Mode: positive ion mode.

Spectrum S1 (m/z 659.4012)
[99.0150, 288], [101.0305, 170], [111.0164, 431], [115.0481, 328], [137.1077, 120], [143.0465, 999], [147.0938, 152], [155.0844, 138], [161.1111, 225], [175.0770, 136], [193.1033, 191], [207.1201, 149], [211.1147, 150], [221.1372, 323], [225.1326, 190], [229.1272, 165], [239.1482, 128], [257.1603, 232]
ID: Fragments with one fitting formula: 137.1077 C8H13N2+. RT 228 s.

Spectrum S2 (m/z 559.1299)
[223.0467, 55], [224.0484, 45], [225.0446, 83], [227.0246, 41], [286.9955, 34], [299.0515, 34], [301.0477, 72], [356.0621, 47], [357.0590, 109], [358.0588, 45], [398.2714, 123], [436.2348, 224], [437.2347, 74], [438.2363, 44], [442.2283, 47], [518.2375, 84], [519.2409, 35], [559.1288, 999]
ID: Best ion formula, uncertain: C26H25ClN6NaO3S+. A better scan would help confirm this. RT 300 s.

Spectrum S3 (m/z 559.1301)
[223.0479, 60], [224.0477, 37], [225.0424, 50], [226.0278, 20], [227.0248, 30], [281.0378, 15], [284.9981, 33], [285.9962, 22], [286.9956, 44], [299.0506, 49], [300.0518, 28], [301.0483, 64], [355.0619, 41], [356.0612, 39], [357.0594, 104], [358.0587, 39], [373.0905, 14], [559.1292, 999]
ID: Best ion formula, uncertain: C26H25ClN6NaO3S+. A better scan would help confirm this. Confidence 0.71. RT 306 s.
Structure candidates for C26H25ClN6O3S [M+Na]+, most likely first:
- 0.08 N#CCCN(C1CCCC1)S(=O)(=O)c1ccc(Nc2ncc3c(n2)-c2ccc(Cl)cc2NC(=O)C3)cc1
- 0.03 [C-]#[N+]CCN(C1CCCC1)S(=O)(=O)c1ccc(Nc2ncc3c(n2)-c2ccc(Cl)cc2NC(=O)C3)cc1
- 0.89 something else

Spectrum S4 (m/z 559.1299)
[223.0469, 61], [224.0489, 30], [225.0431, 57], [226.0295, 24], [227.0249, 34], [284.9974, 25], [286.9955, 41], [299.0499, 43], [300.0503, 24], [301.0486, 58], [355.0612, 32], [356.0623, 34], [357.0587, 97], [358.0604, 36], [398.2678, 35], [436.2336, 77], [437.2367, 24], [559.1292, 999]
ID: Best ion formula, uncertain: C26H25ClN6NaO3S+. A better scan would help confirm this. Confidence 0.73. RT 303 s.
Structure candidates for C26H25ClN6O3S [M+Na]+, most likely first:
- 0.08 N#CCCN(C1CCCC1)S(=O)(=O)c1ccc(Nc2ncc3c(n2)-c2ccc(Cl)cc2NC(=O)C3)cc1
- 0.03 [C-]#[N+]CCN(C1CCCC1)S(=O)(=O)c1ccc(Nc2ncc3c(n2)-c2ccc(Cl)cc2NC(=O)C3)cc1
- 0.89 something else
Peak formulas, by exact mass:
- 559.1292 = C26H25ClN6NaO3S+ (precursor)
- 357.0587 = C22H13O3S+
- 356.0623 = C18H15ClN3OS+

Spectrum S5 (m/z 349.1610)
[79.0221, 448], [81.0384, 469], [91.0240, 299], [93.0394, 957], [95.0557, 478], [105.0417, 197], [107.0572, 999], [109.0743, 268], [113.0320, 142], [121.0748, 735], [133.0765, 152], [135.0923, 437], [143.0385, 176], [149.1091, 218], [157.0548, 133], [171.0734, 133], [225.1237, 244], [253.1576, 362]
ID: Fragments with one fitting formula: 133.0765 C8H9N2+. RT 278 s.

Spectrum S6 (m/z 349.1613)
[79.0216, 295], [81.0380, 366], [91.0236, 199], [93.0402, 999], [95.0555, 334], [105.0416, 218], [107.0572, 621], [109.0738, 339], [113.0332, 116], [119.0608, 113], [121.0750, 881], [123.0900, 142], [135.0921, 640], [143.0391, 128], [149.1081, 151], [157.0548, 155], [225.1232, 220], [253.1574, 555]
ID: Fragments with one fitting formula: 135.0921 C8H11N2+, 119.0608 C7H7N2+. RT 277 s.

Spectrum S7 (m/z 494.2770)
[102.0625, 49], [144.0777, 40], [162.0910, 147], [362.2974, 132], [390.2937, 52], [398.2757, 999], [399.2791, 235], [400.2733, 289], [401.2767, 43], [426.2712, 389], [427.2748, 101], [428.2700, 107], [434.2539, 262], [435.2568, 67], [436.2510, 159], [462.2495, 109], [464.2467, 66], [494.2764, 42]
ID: Mass differences fit CH4O to 462.2495, C2H4O2 to 434.2539. RT 290 s.

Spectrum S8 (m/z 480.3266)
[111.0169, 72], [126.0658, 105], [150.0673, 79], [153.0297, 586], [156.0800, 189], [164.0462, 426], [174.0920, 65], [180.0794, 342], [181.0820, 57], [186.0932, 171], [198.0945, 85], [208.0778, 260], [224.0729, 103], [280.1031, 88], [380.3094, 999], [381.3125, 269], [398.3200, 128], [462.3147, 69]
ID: Fragments with one fitting formula: 153.0297 C6H5N2O3+, 126.0658 C5H8N3O+. Tentative formulas, best first: C26H46N3O3S+ (70% of fragment height). RT 279 s.

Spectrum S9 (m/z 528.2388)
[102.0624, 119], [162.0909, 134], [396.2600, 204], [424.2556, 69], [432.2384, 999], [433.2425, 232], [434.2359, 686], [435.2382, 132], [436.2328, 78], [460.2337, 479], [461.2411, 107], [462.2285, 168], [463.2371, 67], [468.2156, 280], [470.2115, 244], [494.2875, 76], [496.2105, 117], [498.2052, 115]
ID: Mass differences fit CH4O to 496.2105, C2H4O2 to 468.2156. RT 306 s.

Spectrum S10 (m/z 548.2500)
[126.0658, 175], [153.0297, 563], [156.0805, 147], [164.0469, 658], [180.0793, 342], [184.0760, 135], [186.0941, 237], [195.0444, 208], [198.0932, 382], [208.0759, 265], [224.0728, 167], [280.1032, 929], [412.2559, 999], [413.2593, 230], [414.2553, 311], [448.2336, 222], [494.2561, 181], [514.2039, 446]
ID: Fragments with one fitting formula: 156.0805 C11H10N+, 153.0297 C6H5N2O3+, 126.0658 C5H8N3O+. RT 239 s.

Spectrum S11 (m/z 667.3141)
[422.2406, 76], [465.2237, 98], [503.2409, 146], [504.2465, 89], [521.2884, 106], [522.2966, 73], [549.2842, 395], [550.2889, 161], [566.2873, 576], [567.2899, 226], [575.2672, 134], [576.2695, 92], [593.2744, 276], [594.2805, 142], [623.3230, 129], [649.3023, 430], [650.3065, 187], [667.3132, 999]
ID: C38H43N4O7+; most likely C38H42N4O7 as [M+H]+. No structure assigned. RT 341 s.

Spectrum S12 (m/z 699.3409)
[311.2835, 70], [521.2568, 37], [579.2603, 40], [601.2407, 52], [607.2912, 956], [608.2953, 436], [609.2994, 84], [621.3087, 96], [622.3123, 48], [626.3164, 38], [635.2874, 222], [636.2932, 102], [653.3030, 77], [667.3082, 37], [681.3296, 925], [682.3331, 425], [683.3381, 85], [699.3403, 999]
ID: Best ion formula, uncertain: C39H47N4O8+. Confidence 0.56. RT 317 s.
Peak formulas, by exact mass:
- 699.3403 = C39H47N4O8+ (precursor)
- 681.3296 = C39H45N4O7+ (H2O lost)
- 635.2874 = C37H39N4O6+ (C2H8O2 lost)
- 607.2912 = C36H39N4O5+ (C3H8O3 lost)
- 579.2603 = C34H35N4O5+ (C5H12O3 lost)

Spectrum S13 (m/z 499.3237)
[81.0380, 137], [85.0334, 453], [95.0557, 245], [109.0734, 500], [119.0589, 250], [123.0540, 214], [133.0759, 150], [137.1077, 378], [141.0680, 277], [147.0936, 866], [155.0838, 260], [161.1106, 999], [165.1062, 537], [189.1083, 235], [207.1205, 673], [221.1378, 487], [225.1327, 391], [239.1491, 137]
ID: Fragments with one fitting formula: 137.1077 C8H13N2+, 133.0759 C8H9N2+. RT 252 s.

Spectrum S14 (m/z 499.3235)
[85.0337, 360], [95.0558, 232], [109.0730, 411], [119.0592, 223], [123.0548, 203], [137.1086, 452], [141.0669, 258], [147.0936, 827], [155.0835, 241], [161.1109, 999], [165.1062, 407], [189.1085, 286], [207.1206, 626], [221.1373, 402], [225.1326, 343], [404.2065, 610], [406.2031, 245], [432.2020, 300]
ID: Unassigned. RT 253 s.

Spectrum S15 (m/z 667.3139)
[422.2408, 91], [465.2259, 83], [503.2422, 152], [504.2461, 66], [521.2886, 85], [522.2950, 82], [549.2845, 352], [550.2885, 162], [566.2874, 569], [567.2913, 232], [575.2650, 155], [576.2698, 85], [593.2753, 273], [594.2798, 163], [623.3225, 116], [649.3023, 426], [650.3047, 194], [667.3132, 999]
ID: C38H43N4O7+; most likely C38H42N4O7 as [M+H]+. No structure assigned. RT 343 s.

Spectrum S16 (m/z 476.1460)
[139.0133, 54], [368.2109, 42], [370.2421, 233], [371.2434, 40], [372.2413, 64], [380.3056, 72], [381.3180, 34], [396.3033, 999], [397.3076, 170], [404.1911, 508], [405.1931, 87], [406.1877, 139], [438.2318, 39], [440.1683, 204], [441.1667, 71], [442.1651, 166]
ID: Mass differences fit HCl to 440.1683. Fragments with one fitting formula: 139.0133 C5H3N2O3+. RT 238 s.

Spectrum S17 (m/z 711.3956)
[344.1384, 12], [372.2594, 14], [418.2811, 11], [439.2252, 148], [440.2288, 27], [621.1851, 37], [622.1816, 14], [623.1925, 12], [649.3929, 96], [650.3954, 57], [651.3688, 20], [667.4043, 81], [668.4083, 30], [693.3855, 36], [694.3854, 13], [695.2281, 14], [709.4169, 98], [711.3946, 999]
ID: Mass differences fit H2O to 693.3855, CO2 to 667.4043. RT 272 s.

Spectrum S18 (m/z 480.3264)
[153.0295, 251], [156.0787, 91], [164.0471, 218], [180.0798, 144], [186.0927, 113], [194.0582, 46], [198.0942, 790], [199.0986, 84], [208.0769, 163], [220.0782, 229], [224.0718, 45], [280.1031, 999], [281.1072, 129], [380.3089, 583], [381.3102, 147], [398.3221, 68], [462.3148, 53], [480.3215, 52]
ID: Fragments with one fitting formula: 153.0295 C6H5N2O3+. Tentative formulas, best first: C26H46N3O3S+ (65% of fragment height). RT 275 s.

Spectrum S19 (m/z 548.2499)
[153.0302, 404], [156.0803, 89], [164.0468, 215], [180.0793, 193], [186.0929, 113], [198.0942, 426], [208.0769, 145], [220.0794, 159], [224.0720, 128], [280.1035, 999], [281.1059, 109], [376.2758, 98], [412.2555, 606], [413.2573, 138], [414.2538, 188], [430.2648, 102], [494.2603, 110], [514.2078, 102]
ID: Fragments with one fitting formula: 156.0803 C11H10N+. RT 237 s.

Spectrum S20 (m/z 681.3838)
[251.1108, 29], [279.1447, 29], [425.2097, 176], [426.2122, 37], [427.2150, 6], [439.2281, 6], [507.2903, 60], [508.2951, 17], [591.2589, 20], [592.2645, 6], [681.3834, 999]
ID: Not annotated. RT 224 s.

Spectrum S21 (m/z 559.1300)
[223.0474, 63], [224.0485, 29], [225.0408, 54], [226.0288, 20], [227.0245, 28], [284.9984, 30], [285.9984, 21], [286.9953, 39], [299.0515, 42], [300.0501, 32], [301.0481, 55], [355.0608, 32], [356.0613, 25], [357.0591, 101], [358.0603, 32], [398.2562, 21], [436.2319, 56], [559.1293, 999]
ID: Best ion formula, uncertain: C26H25ClN6NaO3S+. A better scan would help confirm this. Confidence 0.73. RT 304 s.
Structure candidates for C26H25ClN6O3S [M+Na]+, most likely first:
- 0.08 N#CCCN(C1CCCC1)S(=O)(=O)c1ccc(Nc2ncc3c(n2)-c2ccc(Cl)cc2NC(=O)C3)cc1
- 0.03 [C-]#[N+]CCN(C1CCCC1)S(=O)(=O)c1ccc(Nc2ncc3c(n2)-c2ccc(Cl)cc2NC(=O)C3)cc1
- 0.89 something else
Peak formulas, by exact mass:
- 559.1293 = C26H25ClN6NaO3S+ (precursor)
- 357.0591 = C22H13O3S+
- 285.9984 = C11H6ClN3NaO3+

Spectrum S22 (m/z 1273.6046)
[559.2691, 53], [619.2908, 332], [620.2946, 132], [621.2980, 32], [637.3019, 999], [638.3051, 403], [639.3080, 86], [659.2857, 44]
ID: Best ion formula, uncertain: C74H81N8O12+. This ion alone may not settle the call. Much of the strong signal is not assigned to this ion. RT 340 s.

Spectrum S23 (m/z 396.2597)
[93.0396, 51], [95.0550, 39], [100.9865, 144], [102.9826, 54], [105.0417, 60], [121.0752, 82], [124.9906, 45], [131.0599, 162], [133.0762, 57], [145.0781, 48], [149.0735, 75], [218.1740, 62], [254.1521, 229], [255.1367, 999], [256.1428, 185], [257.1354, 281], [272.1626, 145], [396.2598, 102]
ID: Fragments with one fitting formula: 133.0762 C8H9N2+, 131.0599 C8H7N2+. RT 240 s.

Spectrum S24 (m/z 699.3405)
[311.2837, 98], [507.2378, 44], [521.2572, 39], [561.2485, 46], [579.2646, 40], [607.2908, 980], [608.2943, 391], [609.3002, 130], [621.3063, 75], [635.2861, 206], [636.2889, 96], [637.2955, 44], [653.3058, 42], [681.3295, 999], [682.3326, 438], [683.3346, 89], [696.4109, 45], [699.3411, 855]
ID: Best ion formula, uncertain: C39H47N4O8+. Confidence 0.56. RT 318 s.
Peak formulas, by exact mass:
- 699.3411 = C39H47N4O8+ (precursor)
- 681.3295 = C39H45N4O7+ (H2O lost)
- 635.2861 = C37H39N4O6+ (C2H8O2 lost)
- 621.3063 = C37H41N4O5+ (C2H6O3 lost)
- 607.2908 = C36H39N4O5+ (C3H8O3 lost)
- 561.2485 = C33H37O8+ (C6H10N4 lost)

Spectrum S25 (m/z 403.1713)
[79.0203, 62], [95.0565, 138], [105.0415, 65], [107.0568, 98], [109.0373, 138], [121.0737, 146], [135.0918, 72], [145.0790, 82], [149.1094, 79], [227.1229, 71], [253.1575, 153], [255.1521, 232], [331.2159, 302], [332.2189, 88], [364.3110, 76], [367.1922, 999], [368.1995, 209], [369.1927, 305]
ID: Fragments with one fitting formula: 135.0918 C8H11N2+. RT 278 s.

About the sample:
Organism or sample type: Moorena bouillonii
Acquired on: impact HD
Study design: Crude extracts of field-collected -cultured Moorena bouillonii and related Lyngbya cyanobacteria from many tropical sites were profiled by LC-MS/MS for molecular networking. Samples include QC and analysis blanks; sites include shrimp-associated and non-associated collections.
Shrimp association: shrimp
Material: cyanobacterial biomass
Latitude and longitude as deposited: 10.55 N, 72.62 E
Extract: dichloromethane-methanol (2:1)
Setting: Lakshadweep Islands
Project: Moorena bouillonii extracts
